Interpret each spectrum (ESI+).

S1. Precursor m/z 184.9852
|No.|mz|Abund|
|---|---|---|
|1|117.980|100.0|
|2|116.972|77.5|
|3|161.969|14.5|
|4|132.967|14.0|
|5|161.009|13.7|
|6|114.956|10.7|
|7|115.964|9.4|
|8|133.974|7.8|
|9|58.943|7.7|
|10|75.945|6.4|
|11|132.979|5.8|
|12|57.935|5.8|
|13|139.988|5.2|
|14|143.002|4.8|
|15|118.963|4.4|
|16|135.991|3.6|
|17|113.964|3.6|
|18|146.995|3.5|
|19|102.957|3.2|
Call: Reads as inorganic or metal-containing ion. RT 1.9 min.

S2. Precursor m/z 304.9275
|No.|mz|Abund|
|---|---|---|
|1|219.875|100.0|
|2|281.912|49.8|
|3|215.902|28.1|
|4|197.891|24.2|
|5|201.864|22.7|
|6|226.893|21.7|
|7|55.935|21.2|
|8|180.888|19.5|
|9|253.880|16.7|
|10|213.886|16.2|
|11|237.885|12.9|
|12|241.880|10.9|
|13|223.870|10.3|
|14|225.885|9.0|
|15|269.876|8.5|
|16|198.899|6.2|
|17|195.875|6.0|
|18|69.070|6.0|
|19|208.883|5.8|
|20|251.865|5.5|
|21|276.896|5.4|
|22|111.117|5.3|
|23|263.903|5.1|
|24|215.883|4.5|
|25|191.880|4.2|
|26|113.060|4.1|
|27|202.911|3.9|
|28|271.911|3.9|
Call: Reads as inorganic or metal-containing ion. RT 1.9 min.

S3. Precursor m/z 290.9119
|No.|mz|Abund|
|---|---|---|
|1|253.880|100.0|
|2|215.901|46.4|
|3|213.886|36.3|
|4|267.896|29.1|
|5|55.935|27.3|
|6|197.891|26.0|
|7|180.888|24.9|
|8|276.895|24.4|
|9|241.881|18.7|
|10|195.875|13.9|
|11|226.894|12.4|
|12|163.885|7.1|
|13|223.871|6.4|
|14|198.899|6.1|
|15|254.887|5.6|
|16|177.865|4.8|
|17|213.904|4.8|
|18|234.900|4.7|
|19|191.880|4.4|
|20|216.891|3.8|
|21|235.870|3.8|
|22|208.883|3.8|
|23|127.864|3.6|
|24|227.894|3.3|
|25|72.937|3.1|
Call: Reads as inorganic or metal-containing ion. RT 1.9 min.

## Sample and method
Mass spectrometer: Q Exactive
Run type: blank
Project: BAAT knockout mouse metabolome
Tags: Mouse, bile acid, BAAT
